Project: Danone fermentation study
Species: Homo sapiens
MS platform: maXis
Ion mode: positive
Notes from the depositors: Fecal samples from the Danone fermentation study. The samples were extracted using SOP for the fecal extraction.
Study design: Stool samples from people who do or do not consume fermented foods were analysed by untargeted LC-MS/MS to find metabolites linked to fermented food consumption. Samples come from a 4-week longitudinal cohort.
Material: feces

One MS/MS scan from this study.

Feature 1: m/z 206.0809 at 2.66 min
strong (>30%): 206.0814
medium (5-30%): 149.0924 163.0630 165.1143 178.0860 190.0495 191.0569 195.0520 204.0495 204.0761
Losses from the precursor: CO to 178.0860. Main product ions: 190.0495 C10H8NO3+, 178.0860 C10H12NO2+. Ion formula probably C11H12NO3+.
